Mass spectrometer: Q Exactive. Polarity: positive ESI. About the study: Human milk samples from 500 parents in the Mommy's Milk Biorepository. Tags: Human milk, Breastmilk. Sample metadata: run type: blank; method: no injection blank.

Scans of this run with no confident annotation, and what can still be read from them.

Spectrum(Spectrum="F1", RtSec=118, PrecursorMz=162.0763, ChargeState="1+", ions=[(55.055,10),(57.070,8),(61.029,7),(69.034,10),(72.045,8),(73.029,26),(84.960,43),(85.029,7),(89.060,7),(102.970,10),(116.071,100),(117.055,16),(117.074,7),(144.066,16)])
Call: Ion formula C6H12NO4+; adduct and structure open. A better scan would help confirm this.
Peak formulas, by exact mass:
- 144.066: C6H10NO3+ loss of H2O
- 117.055: C5H9O3+ loss of CH3NO
- 116.071: C5H10NO2+ loss of CH2O2
- 89.060: C4H9O2+ loss of C2H3NO2
- 85.029: C4H5O2+ loss of C2H7NO2
- 73.029: C3H5O2+ loss of C3H7NO2
- 72.045: C3H6NO+ loss of C3H6O3
- 69.034: C4H5O+ loss of C2H7NO3
- 61.029: C2H5O2+
- 57.070: C4H9+
- 55.055: C4H7+

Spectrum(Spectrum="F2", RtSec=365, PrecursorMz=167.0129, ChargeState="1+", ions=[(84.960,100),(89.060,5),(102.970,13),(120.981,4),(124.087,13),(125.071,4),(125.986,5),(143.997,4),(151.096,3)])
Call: Likely inorganic or metal-containing ion.

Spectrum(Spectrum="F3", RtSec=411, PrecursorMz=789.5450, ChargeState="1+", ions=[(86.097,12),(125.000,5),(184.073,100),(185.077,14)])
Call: A weak lead: PS 36:2, C42H78NO10P, [M+H]+. The selected precursor is its M+1 isotope peak.

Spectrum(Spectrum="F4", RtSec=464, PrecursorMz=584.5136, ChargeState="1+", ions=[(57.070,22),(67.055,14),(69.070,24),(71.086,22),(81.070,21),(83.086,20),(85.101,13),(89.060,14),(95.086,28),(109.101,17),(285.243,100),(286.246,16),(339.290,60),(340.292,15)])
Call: Fragments with one fitting formula: 109.101 C8H13+, 95.086 C7H11+, 89.060 C4H9O2+, 85.101 C6H13+, 83.086 C6H11+, 81.070 C6H9+, 71.086 C5H11+, 69.070 C5H9+, 67.055 C5H7+, 57.070 C4H9+.

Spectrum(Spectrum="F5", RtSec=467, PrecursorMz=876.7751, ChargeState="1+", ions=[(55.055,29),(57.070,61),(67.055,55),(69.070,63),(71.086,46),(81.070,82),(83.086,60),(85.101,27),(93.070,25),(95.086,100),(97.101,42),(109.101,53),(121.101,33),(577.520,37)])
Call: Fragments with one fitting formula: 121.101 C9H13+, 109.101 C8H13+, 97.101 C7H13+, 95.086 C7H11+, 93.070 C7H9+, 85.101 C6H13+, 83.086 C6H11+, 81.070 C6H9+, 71.086 C5H11+, 69.070 C5H9+, 67.055 C5H7+, 57.070 C4H9+, 55.055 C4H7+.

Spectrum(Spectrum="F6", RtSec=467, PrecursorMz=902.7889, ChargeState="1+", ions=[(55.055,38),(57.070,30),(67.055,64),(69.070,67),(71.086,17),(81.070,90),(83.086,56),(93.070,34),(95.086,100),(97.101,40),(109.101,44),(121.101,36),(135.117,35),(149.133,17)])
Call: Fragments with one fitting formula: 149.133 C11H17+, 135.117 C10H15+, 121.101 C9H13+, 109.101 C8H13+, 97.101 C7H13+, 95.086 C7H11+, 93.070 C7H9+, 83.086 C6H11+, 81.070 C6H9+, 71.086 C5H11+, 69.070 C5H9+, 67.055 C5H7+, 57.070 C4H9+, 55.055 C4H7+.

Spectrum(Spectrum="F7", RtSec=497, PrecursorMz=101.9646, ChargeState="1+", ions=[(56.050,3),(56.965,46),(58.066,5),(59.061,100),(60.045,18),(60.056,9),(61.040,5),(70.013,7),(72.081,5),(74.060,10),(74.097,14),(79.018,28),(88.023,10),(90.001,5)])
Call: No confident match or formula.

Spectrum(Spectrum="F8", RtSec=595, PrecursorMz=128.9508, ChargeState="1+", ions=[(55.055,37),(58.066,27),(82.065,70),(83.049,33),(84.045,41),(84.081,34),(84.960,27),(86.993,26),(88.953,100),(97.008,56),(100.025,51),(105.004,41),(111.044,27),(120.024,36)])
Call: Losses from the precursor: CO2 to 84.960.
